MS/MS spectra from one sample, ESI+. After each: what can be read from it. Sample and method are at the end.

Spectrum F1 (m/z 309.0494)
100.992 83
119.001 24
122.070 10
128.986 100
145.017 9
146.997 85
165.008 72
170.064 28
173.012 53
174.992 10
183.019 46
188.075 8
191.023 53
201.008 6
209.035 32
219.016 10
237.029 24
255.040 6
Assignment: Likely calcium adduct ion: CaC9H17O9+. RT = 0.3 min

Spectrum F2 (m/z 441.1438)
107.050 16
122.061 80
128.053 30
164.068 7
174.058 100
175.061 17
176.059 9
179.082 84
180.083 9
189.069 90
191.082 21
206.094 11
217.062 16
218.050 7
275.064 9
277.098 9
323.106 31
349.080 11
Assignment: Ion C18H25N4O7S+, likely [M+H]+ of C18H24N4O7S; structure open. Class: Carboxylic acids and derivatives. RT = 1.8 min.
Peak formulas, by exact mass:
  323.106 C15H19N2O4S+
  277.098 C17H13N2O2+
  275.064 C17H11N2S+
  217.062 C11H9N2O3+
  206.094 C12H14O3+•
  191.082 C10H11N2O2+
  179.082 C9H11N2O2+
  174.058 C7H12NO2S+
  128.053 C6H10NS+
  122.061 C7H8NO+
  107.050 C7H7O+

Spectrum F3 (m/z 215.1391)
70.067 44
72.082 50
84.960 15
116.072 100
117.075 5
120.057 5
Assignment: Tentative composition C10H19N2O3+. The call may need more than this one scan. RT = 1.9 min.
Chance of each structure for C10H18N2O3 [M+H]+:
  Valylproline, CC(C)C(N)C(=O)N1CCCC1C(=O)O (48%)
  other (52%)
Peak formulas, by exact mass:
  116.072 C5H10NO2+ loss of C5H9NO
  72.082 C4H10N+

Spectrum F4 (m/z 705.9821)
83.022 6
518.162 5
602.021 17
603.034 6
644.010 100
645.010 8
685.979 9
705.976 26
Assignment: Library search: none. Formula: undetermined. RT = 2.6 min

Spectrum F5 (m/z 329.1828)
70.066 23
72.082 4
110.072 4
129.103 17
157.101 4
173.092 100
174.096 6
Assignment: Ion C14H25N4O5+, likely [M+H]+ of C14H24N4O5; structure open. This scan alone may not settle the call. RT = 2.8 min.
Chance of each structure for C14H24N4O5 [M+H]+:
  CC(C)C(NC(=O)CN)C(=O)NCC(=O)N1CCCC1C(=O)O (in silico) (12%)
  other (88%)
Peak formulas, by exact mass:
  173.092 C7H13N2O3+
  157.101 C12H13+
  129.103 C6H13N2O+

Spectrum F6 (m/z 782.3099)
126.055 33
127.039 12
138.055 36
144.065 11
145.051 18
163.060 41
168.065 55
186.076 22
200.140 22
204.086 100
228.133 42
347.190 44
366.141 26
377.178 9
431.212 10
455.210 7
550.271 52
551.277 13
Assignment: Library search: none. Formula: undetermined. Small ions: 138.055 C7H8NO2+, 127.039 C6H7O3+, 126.055 C6H8NO2+. RT = 2.9 min

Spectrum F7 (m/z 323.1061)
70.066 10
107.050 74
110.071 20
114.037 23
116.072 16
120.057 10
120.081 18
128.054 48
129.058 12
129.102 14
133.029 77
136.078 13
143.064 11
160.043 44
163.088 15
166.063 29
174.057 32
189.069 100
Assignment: Tentative composition C15H19N2O4S+. RT = 3.0 min.
Peak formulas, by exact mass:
  189.069 C7H13N2O2S+
  166.063 C9H10O3+•
  163.088 C9H11N2O+
  160.043 C6H10NO2S+
  143.064 C6H11N2S+
  133.029 C8H5O2+
  129.102 C6H13N2O+
  120.081 C8H10N+
  120.057 C8H8O+•
  116.072 C5H10NO2+
  114.037 C5H8NS+
  107.050 C7H7O+
  70.066 C4H8N+

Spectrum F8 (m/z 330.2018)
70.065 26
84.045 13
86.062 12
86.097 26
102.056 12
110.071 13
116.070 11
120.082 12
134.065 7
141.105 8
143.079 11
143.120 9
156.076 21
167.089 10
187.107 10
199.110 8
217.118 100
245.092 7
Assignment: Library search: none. Formula: undetermined. Small ions: 84.045 C4H6NO+, 70.065 C4H8N+. Possible markers: 70.065 (proline immonium). RT = 3.1 min

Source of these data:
Source: Acinonyx jubatus
Instrument: maXis
Health: healthy
Method: C18 positive ESI maXis
Material: feces
Treatment: original diet (Special Beef)
Project: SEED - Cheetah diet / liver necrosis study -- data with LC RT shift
